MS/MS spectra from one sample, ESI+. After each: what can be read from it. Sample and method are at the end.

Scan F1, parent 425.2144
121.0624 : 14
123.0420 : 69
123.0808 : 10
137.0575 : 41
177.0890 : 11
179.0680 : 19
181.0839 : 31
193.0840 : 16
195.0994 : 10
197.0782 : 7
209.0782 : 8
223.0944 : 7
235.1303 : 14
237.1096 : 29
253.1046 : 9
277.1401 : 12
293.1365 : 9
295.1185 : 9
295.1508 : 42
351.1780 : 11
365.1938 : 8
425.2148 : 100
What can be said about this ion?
Likely formula C20H34O8 ([M+Na]+, ion C20H34NaO8+). Eluted at 9.7 min.
Fragment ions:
  m/z 425.2148 precursor
  m/z 365.1938 C18H30NaO6+ loss of C2H4O2
  m/z 351.1780 C17H28NaO6+ loss of C3H6O2
  m/z 293.1365 C14H22NaO5+
  m/z 253.1046 C11H18NaO5+
  m/z 235.1303 C12H20NaO3+
  m/z 223.0944 C10H16NaO4+
  m/z 197.0782 C8H14NaO4+
  m/z 195.0994 C9H16NaO3+
  m/z 193.0840 C9H14NaO3+
  m/z 181.0839 C8H14NaO3+
  m/z 179.0680 C8H12NaO3+
  m/z 177.0890 C9H14NaO2+
  m/z 121.0624 C6H10NaO+

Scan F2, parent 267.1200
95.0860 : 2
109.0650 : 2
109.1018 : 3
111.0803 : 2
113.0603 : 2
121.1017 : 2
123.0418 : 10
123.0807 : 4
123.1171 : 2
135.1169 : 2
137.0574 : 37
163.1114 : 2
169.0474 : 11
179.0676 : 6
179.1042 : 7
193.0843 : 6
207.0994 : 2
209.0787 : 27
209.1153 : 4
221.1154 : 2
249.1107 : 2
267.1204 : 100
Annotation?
Likely formula C12H20O5 ([M+Na]+, ion C12H20NaO5+). Eluted at 9.8 min.
Fragment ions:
  m/z 267.1204 precursor
  m/z 249.1107 C12H18NaO4+ loss of H2O
  m/z 221.1154 C11H18NaO3+ loss of CH2O2
  m/z 209.1153 C10H18NaO3+ loss of C2H2O2
  m/z 209.0787 C9H14NaO4+ loss of C3H6O
  m/z 207.0994 C10H16NaO3+ loss of C2H4O2
  m/z 193.0843 C9H14NaO3+ loss of C3H6O2
  m/z 179.1042 C9H16NaO2+ loss of C3H4O3
  m/z 179.0676 C8H12NaO3+ loss of C4H8O2
  m/z 169.0474 C6H10NaO4+ loss of C6H10O
  m/z 163.1114 C11H15O+
  m/z 135.1169 C10H15+
  m/z 113.0603 C6H9O2+
  m/z 111.0803 C7H11O+
  m/z 109.1018 C8H13+
  m/z 109.0650 C7H9O+
  m/z 95.0860 C7H11+

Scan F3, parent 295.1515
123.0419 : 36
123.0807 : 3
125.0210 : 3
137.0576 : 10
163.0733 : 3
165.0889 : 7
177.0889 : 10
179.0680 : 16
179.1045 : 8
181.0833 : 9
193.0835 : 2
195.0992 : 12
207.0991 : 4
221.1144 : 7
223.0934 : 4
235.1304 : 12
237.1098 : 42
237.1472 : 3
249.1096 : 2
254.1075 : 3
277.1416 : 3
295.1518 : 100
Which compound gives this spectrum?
Likely formula C14H24O5 ([M+Na]+, ion C14H24NaO5+). Eluted at 9.8 min.
Fragment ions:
  m/z 295.1518 precursor
  m/z 277.1416 C14H22NaO4+ loss of H2O
  m/z 249.1096 C12H18NaO4+ loss of C2H6O
  m/z 237.1472 C12H22NaO3+ loss of C2H2O2
  m/z 237.1098 C11H18NaO4+ loss of C3H6O
  m/z 235.1304 C12H20NaO3+ loss of C2H4O2
  m/z 207.0991 C10H16NaO3+ loss of C4H8O2
  m/z 195.0992 C9H16NaO3+
  m/z 193.0835 C9H14NaO3+
  m/z 181.0833 C8H14NaO3+
  m/z 179.1045 C9H16NaO2+
  m/z 179.0680 C8H12NaO3+
  m/z 177.0889 C9H14NaO2+
  m/z 165.0889 C8H14NaO2+
  m/z 163.0733 C8H12NaO2+
  m/z 125.0210 C4H6NaO3+

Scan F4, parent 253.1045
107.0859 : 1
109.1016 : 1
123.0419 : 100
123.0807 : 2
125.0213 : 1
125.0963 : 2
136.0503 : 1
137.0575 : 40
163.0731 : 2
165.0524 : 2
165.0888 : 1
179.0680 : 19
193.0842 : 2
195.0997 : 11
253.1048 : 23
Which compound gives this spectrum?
Likely formula C11H18O5 ([M+Na]+, ion C11H18NaO5+). Eluted at 9.9 min.
Fragment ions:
  m/z 253.1048 precursor
  m/z 195.0997 C9H16NaO3+ loss of C2H2O2
  m/z 179.0680 C8H12NaO3+ loss of C3H6O2

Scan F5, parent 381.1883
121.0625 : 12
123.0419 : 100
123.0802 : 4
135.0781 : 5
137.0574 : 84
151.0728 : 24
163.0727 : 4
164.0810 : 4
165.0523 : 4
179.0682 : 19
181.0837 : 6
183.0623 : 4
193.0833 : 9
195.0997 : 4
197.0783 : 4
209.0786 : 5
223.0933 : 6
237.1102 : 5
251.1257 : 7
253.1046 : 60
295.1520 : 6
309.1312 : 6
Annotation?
Likely formula C18H30O7 ([M+Na]+, ion C18H30NaO7+). A better scan would help confirm this. Eluted at 9.9 min.
Fragment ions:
  m/z 309.1312 C14H22NaO6+ loss of C4H8O
  m/z 295.1520 C14H24NaO5+ loss of C4H6O2
  m/z 253.1046 C11H18NaO5+
  m/z 251.1257 C12H20NaO4+
  m/z 237.1102 C11H18NaO4+
  m/z 209.0786 C9H14NaO4+
  m/z 195.0997 C9H16NaO3+
  m/z 193.0833 C9H14NaO3+
  m/z 181.0837 C8H14NaO3+
  m/z 179.0682 C8H12NaO3+
  m/z 151.0728 C7H12NaO2+
  m/z 135.0781 C7H12NaO+
  m/z 121.0625 C6H10NaO+

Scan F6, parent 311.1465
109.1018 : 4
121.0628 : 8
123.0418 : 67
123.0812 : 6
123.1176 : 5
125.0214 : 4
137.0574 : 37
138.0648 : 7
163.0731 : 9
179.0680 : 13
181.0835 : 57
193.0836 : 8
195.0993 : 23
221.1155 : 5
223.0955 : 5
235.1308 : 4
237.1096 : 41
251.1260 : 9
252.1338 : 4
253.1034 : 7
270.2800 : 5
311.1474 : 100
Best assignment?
Likely formula C14H24O6 ([M+Na]+, ion C14H24NaO6+). Eluted at 9.9 min.
Fragment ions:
  m/z 311.1474 precursor
  m/z 251.1260 C12H20NaO4+ loss of C2H4O2
  m/z 237.1096 C11H18NaO4+ loss of C3H6O2
  m/z 235.1308 C12H20NaO3+ loss of C2H4O3
  m/z 223.0955 C10H16NaO4+ loss of C4H8O2
  m/z 221.1155 C11H18NaO3+ loss of C3H6O3
  m/z 195.0993 C9H16NaO3+
  m/z 193.0836 C9H14NaO3+
  m/z 181.0835 C8H14NaO3+
  m/z 179.0680 C8H12NaO3+
  m/z 163.0731 C8H12NaO2+
  m/z 125.0214 C4H6NaO3+
  m/z 121.0628 C6H10NaO+
  m/z 109.1018 C8H13+

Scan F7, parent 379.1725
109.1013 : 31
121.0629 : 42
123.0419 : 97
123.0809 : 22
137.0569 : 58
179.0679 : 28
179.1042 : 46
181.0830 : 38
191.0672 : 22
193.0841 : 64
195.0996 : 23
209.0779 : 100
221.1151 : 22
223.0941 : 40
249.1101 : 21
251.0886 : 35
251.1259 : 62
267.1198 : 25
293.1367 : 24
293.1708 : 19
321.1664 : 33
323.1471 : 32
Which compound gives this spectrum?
Tentative composition C18H28NaO7+. Eluted at 10.0 min.
Fragment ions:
  m/z 323.1471 C15H24NaO6+ loss of C3H4O
  m/z 293.1367 C14H22NaO5+ loss of C4H6O2
  m/z 251.1259 C12H20NaO4+
  m/z 249.1101 C12H18NaO4+
  m/z 223.0941 C10H16NaO4+
  m/z 221.1151 C11H18NaO3+
  m/z 195.0996 C9H16NaO3+
  m/z 193.0841 C9H14NaO3+
  m/z 179.1042 C9H16NaO2+
  m/z 179.0679 C8H12NaO3+
  m/z 121.0629 C6H10NaO+
  m/z 109.1013 C8H13+

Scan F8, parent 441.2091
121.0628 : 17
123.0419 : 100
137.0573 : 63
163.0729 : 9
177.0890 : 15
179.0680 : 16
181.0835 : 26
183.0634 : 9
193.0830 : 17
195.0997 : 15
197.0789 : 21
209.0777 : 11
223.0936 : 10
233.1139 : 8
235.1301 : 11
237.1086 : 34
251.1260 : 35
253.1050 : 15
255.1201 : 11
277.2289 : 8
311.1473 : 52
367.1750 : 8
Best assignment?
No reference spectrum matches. Formula: undetermined. Eluted at 10.1 min.

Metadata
Mass spectrometer: Q Exactive
Method: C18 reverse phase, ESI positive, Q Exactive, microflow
Run type: blank
Title: 09182020 Mouse diet study microflow
Tags: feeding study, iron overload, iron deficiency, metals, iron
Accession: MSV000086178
